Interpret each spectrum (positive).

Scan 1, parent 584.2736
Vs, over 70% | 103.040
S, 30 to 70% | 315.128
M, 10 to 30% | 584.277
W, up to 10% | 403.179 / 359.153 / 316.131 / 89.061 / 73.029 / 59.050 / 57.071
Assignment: Best ion formula, uncertain: C27H48Cl2NO8+. RT = 264 s.
Candidates for C27H44Cl2O8 [M+NH4]+, with the chance of each: CCCCCCCCCc1cc(Cl)c(OCCOCCOCCOCCOCCOCC(=O)O)c(Cl)c1 (in silico) 0.08; CCCCCCCCCc1ccc(OCCOCCOCCOCCOCCOCC(=O)O)c(Cl)c1Cl (in silico) 0.03; none of these 0.89
Peak assignments: 584.277: C27H48Cl2NO8+ precursor; 359.153: C19H29Cl2O2+; 315.128: C17H25Cl2O+; 103.040: C4H7O3+

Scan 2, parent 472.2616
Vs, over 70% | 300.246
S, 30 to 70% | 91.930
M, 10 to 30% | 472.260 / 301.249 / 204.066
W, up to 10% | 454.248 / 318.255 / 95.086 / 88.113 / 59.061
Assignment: Fragments with one fitting formula: 95.086 C7H11+, 88.113 C5H14N+, 59.061 C2H7N2+. No formula scored well. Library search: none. RT = 262 s

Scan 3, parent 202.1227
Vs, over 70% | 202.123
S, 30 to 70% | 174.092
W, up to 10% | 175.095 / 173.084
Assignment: Tentatively 6-ethoxy-2,4-dimethylquinoline, CCOc1ccc2nc(C)cc(C)c2c1 (C13H15NO, [M+H]+). RT = 262 s.
Candidates for C13H15NO [M+H]+, with the chance of each: 6-ethoxy-2,4-dimethylquinoline, CCOc1ccc2nc(C)cc(C)c2c1 0.67; none of these 0.33
Peak assignments: 202.123: C13H16NO+ precursor; 174.092: C11H12NO+ (loss of C2H4)

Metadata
Organism or sample type: Homo sapiens
Instrument: Q-Exactive
Preparation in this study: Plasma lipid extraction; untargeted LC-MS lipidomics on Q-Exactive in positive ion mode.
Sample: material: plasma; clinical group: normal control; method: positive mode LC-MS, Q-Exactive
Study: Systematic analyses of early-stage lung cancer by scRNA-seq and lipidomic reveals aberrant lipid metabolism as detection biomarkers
